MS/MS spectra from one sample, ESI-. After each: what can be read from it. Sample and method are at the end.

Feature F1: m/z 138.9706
major [over 15%] | 79.9574, 94.9808 [CH3O3S- (loss of CO2)], 109.0245, 138.9696 [precursor]
Result: [M-H]- of C2H4O5S, probably Sulfoacetic acid, O=C(O)CS(=O)(=O)O. Retention 674 s. Collision energy 40.
Chance of each structure for C2H4O5S [M-H]-: 79% Sulfoacetic acid, O=C(O)CS(=O)(=O)O; 21% none of these

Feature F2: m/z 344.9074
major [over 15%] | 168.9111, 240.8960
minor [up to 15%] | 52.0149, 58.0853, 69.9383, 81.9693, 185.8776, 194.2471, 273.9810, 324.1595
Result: Reads as inorganic or metal-containing ion. Retention 674 s. Collision energy 40.

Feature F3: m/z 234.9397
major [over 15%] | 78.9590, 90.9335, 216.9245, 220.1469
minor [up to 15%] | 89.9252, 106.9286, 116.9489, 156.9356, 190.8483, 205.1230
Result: Reads as inorganic or metal-containing ion. The spectrum may be mixed. Retention 674 s. Collision energy 40.

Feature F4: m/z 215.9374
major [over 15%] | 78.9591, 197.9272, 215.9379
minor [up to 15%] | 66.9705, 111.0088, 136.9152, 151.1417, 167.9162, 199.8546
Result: Reads as inorganic or metal-containing ion. Retention 674 s. Collision energy 40.

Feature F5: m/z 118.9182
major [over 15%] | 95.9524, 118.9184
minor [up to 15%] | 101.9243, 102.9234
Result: Reads as inorganic or metal-containing ion. A better scan would help confirm this. The spectrum may be mixed. Retention 675 s. Collision energy 40.

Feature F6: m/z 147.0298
major [over 15%] | 85.0290 [C4H5O2- (loss of CH2O3)], 124.4759
Result: Composition C5H7O5-; not identified further. This ion alone may not settle the call. Retention 675 s. Collision energy 40.

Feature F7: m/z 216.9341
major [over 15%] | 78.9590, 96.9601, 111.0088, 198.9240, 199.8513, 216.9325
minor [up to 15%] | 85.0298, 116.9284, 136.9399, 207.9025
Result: Reads as inorganic or metal-containing ion. The spectrum may be mixed. Retention 675 s. Collision energy 40.

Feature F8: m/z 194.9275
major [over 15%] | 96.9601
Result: Reads as inorganic or metal-containing ion. A better scan would help confirm this. Retention 676 s. Collision energy 40.

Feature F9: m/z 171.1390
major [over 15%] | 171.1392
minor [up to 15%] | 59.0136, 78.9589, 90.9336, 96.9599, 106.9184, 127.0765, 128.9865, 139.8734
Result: Best ion formula, uncertain: C10H19O2-. This spectrum alone may not be enough to confirm it. Retention 676 s. Collision energy 40.

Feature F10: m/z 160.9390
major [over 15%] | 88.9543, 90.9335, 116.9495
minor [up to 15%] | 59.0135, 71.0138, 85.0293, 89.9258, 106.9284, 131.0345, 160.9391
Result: Reads as inorganic or metal-containing ion. Retention 676 s. Collision energy 40.

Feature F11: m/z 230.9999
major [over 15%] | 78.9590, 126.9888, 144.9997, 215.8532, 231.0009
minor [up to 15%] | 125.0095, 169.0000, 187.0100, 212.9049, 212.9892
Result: Precursor loses H2O to 212.9892, CO2 to 187.0100, C3H2O3 to 144.9997. Retention 676 s. Collision energy 40.

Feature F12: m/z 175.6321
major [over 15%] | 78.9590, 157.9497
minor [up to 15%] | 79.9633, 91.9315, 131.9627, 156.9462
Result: Reads as inorganic or metal-containing ion. The spectrum may be mixed. Retention 676 s. Collision energy 40.

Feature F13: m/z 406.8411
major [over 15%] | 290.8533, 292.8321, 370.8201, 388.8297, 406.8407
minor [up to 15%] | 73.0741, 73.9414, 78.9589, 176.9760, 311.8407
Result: Reads as inorganic or metal-containing ion. Retention 677 s. Collision energy 40.

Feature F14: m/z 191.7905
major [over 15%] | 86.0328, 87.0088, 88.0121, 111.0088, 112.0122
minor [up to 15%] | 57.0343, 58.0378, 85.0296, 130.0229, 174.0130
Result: No annotation. The spectrum may be mixed. Retention 677 s. Collision energy 40.

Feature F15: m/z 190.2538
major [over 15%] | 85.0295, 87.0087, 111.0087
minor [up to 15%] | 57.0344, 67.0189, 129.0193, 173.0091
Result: Unknown. Retention 677 s. Collision energy 40.

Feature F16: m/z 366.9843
major [over 15%] | 54.9817, 78.9590 [O3P-], 111.0088 [C5H3O3-], 156.9465 [CH3O5P2-], 174.9571 [CH5O6P2-], 191.0201 [C6H7O7-]
Result: Best ion formula, uncertain: C7H13O13P2-. Retention 677 s. Collision energy 40.

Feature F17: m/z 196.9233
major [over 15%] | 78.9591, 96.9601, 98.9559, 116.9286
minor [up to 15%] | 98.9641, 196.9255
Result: Reads as inorganic or metal-containing ion. Retention 677 s. Collision energy 40.

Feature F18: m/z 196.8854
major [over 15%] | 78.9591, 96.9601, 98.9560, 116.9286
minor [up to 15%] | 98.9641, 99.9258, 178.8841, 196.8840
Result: Reads as inorganic or metal-containing ion. The spectrum may be mixed. Retention 678 s. Collision energy 40.

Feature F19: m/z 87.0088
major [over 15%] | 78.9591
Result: Best ion formula, uncertain: C3H3O3-. Much of the strong signal is not assigned to this ion. The spectrum may be mixed. Retention 678 s. Collision energy 40.

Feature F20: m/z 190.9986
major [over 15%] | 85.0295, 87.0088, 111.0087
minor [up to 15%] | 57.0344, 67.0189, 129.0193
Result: Unassigned. The spectrum may be mixed. Retention 678 s. Collision energy 40.

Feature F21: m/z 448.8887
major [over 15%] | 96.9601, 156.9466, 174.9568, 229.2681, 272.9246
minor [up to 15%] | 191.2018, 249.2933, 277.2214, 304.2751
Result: Reads as inorganic or metal-containing ion. Retention 678 s. Collision energy 40.

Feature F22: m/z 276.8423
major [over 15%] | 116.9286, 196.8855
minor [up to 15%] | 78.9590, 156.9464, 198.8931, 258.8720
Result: Reads as inorganic or metal-containing ion. Retention 678 s. Collision energy 40.

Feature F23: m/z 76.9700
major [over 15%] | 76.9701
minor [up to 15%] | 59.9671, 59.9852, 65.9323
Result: Reads as inorganic or metal-containing ion. A better scan would help confirm this. Retention 678 s. Collision energy 40.

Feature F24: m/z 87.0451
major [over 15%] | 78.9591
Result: Best ion formula, uncertain: C4H7O2-. Much of the strong signal is not assigned to this ion. The spectrum may be mixed. Retention 679 s. Collision energy 40.

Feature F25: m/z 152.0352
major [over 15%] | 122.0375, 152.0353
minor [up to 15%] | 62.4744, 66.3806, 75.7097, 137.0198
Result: Ion C7H6NO3-, likely [M-H]- of C7H7NO3; structure open. Retention 679 s. Collision energy 40.

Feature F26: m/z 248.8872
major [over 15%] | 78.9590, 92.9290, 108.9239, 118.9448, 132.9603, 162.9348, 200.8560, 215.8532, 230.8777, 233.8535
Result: Reads as inorganic or metal-containing ion. The spectrum may be mixed. Retention 679 s. Collision energy 40.

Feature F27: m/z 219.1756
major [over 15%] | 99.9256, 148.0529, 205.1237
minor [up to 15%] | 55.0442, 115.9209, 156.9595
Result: Best ion formula, uncertain: C15H23O-. Much of the strong signal is not assigned to this ion. Retention 681 s. Collision energy 40.

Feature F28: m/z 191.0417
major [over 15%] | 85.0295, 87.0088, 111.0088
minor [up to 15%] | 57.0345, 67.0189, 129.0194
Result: Unknown. The spectrum may be mixed. Retention 681 s. Collision energy 40.

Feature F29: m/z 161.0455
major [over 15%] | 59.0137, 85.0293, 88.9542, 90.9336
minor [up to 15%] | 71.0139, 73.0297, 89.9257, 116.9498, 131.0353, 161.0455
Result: Best ion formula, uncertain: C6H9O5-. Retention 682 s. Collision energy 40.

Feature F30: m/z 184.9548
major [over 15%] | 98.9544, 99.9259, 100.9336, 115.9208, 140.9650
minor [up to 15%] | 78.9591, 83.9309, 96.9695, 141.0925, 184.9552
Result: Reads as inorganic or metal-containing ion. Retention 683 s. Collision energy 40.

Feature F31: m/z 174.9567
major [over 15%] | 78.9590 [O3P- metaphosphate], 156.9461 [CH3O5P2- (loss of H2O)], 174.9567 [precursor]
Result: [M-H]- of CH6O6P2, probably Medronic acid, O=P(O)(O)CP(=O)(O)O. Class: Organic phosphonic acids and derivatives. Retention 683 s. Collision energy 40.
Chance of each structure for CH6O6P2 [M-H]-: 81% Medronic acid, O=P(O)(O)CP(=O)(O)O; 19% none of these

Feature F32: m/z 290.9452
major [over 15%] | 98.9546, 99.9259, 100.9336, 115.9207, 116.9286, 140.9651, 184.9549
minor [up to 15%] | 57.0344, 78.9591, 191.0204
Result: Reads as inorganic or metal-containing ion. Retention 683 s. Collision energy 40.

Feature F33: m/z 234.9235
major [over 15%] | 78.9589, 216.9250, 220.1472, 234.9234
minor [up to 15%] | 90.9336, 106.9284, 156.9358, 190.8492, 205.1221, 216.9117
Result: Reads as inorganic or metal-containing ion. The spectrum may be mixed. Retention 684 s. Collision energy 40.

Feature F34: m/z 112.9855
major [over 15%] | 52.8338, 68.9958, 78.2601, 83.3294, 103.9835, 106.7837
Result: Composition C2F3O2-; not identified further. A better scan would help confirm this. Much of the strong signal is not assigned to this ion. Retention 684 s. Collision energy 40.

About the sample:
Mass spectrometer: Thermo Q Exactive HF-X Orbitrap
Sample: method: negative ion data-dependent MS/MS; run type: pooled QC; chromatography: HILIC; SeQuant ZIC- pHILIC (150 x 2.1mm,5um); material: Blood (serum)
Project: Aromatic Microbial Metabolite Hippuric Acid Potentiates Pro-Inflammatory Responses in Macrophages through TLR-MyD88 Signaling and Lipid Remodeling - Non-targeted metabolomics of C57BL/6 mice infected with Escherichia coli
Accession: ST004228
